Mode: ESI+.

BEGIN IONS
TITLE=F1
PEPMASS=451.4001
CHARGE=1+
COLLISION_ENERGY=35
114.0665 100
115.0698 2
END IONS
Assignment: By mass alone: 114.0665 C4H8N3O+. Candidate ion formulas, none certain: C26H51N4O2+, score 0.35. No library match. Elutes at 4.9 min.

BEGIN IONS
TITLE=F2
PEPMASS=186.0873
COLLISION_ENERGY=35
70.0658 100 C4H8N+ loss of C3H4N2O3
169.0607 85 C7H9N2O3+ loss of NH3
99.0557 34 C4H7N2O+ loss of C3H5NO2
116.0708 26 C5H10NO2+ loss of C2H2N2O
127.0503 21 C5H7N2O2+ loss of C2H5NO
114.0665 8 C4H8N3O+ loss of C3H4O2
186.0874 6 precursor
129.1024 6
113.0000 5
84.0450 4
170.0640 3
128.0709 3
142.0862 2
141.0658 2
88.0221 2
END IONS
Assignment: Likely formula C7H11N3O3 ([M+H]+, ion C7H12N3O3+). Confidence 0.70. Elutes at 4.9 min.

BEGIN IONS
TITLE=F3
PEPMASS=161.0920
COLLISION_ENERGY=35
142.0864 100
103.0393 88 C4H7O3+ loss of C2H6N2
90.0553 64 C3H8NO2+ loss of C3H5NO
87.0446 54 C4H7O2+ loss of C2H6N2O
120.0810 49
116.0709 46 C5H10NO2+ loss of CH3NO
60.0815 44 C3H10N+ loss of C3H3NO3
161.0923 42 precursor
98.0604 29 C5H8NO+ loss of CH5NO2
144.0655 24 C6H10NO3+ loss of NH3
100.0760 24 C5H10NO+ loss of CH3NO2
74.0606 23 C3H8NO+ loss of C3H5NO2
102.0551 20 C4H8NO2+ loss of C2H5NO
124.0757 20
115.0868 18 C5H11N2O+ loss of CH2O2
102.0916 18 C5H12NO+ loss of CHNO2
114.0553 18 C5H8NO2+ loss of CH5NO
85.0289 17 C4H5O2+ loss of C2H8N2O
101.0602 17 C5H9O2+ loss of CH4N2O
143.0895 16
56.0504 14 C3H6N+ loss of C3H7NO3
90.9843 13
END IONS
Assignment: Likely formula C6H12N2O3 ([M+H]+, ion C6H13N2O3+). Class: Carboxylic acids and derivatives. Confidence 0.94. Elutes at 4.9 min.
Ranked candidates for C6H12N2O3 [M+H]+: beta-Ala-Ala, CC(NC(=O)CCN)C(=O)O: 6%; alanyl-L-alanine, CC(N)C(=O)NC(C)C(=O)O: 5%; not listed: 89%

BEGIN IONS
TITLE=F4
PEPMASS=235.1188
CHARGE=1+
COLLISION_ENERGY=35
235.1191 100 precursor
110.0716 22 C5H8N3+ histidine immonium
70.0659 9 C4H8N+ pyrrolinium (proline/pyrrolidine immonium)
162.1025 7 C9H12N3+ loss of C2H3NO2
120.0812 5 C8H10N+ loss of C3H5N3O2
166.0614 5 C7H8N3O2+ loss of C4H7N
106.0504 4
207.1243 4 C10H15N4O+ loss of CO
60.0452 3 C2H6NO+ loss of C9H9N3O
70.0294 3 C3H4NO+ loss of C8H11N3O
76.0672 3
74.0608 2 C3H8NO+ loss of C8H7N3O
130.0654 2 C9H8N+ loss of C2H7N3O2
113.0602 2 C6H9O2+ loss of C5H6N4
182.0681 2
145.0047 2
136.0899 2
75.9596 2
114.9481 2
178.7942 2
124.9009 2
78.8701 2
END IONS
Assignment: [M+H]+ of C11H14N4O2, probably Cyclo(his-pro), O=C1C(Cc2cnc[nH]2)N=C(O)C2CCCN12. Class: Carboxylic acids and derivatives. Confidence 0.84. Elutes at 4.9 min.
Ranked candidates: Cyclo(his-pro), O=C1C(Cc2cnc[nH]2)N=C(O)C2CCCN12 as [M+H]+: 84%; Histidylproline, NC(Cc1c[nH]cn1)C(=O)N1CCCC1C(=O)O as [M+H-H2O]+: 3%; not listed: 13%

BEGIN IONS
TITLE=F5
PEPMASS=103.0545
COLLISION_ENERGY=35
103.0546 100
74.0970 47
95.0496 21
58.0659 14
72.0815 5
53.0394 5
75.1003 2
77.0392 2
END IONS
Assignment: Ion formula probably C8H7+. This spectrum alone may not be enough to confirm it. Elutes at 4.9 min.

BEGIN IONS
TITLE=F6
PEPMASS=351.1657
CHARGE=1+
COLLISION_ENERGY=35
120.0811 100 C8H10N+
166.0864 68 C9H12NO2+ loss of C7H11N3O3
169.0609 19 C7H9N2O3+ loss of C9H14N2O2
114.0666 7 C4H8N3O+
267.1337 5 C13H19N2O4+ loss of C3H4N2O
86.0970 5 C5H12N+
121.0841 5
304.8774 4
206.8082 4
186.0874 4
331.8776 4
67.0828 4
302.7254 3
69.9402 3
END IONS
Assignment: Likely formula C16H22N4O5 ([M+H]+, ion C16H23N4O5+). Confidence 0.77. Elutes at 4.9 min.

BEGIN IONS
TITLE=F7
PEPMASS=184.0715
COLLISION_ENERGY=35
110.0716 100 C5H8N3+ histidine immonium
156.0768 85 C6H10N3O2+ loss of CO
184.0719 21 precursor
75.0447 11 C3H7O2+ loss of C4H3N3O
167.0913 9
138.0552 8
57.0342 6 C3H5O+ loss of C4H5N3O2
166.0612 4 C7H8N3O2+ loss of H2O
95.0607 4
157.0802 4
166.0497 4
138.0663 4
93.0551 4
70.0658 3
87.0444 3
111.0749 2
131.0703 2
149.0807 2
119.0707 2
END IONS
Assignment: [M+H]+ of C7H9N3O3, probably 2-formamido-3-(1H-imidazol-5-yl)propanoic acid, O=CNC(Cc1cnc[nH]1)C(=O)O. Class: Carboxylic acids and derivatives. Confidence 0.72. Elutes at 4.9 min.
Ranked candidates for C7H9N3O3 [M+H]+: 2-formamido-3-(1H-imidazol-5-yl)propanoic acid, O=CNC(Cc1cnc[nH]1)C(=O)O: 72%; not listed: 28%

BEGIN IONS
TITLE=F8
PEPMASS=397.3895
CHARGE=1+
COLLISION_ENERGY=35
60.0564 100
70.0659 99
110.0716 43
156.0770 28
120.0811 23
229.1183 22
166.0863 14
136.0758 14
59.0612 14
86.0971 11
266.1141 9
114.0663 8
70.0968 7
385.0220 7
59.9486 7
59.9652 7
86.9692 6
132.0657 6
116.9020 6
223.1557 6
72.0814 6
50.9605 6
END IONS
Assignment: By mass alone: 156.0770 C6H10N3O2+, 136.0758 C8H10NO+, 132.0657 C5H10NO3+, 120.0811 C8H10N+, 114.0663 C4H8N3O+, 110.0716 C5H8N3+, 86.0971 C5H12N+, 72.0814 C4H10N+. Possible markers: 120.0811 (phenylalanine immonium), 110.0716 (histidine immonium). Formula: undetermined. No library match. Elutes at 4.9 min.

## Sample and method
Organism or sample type: Bacteroides fragilis
Acquired on: Thermo Q-Exactive HF
Sample metadata: treatment: 13C-labelled inulin tracer; time: 24 h; method: HILIC-HRMS; material: microbial cells; strain: ATCC 25285
Project: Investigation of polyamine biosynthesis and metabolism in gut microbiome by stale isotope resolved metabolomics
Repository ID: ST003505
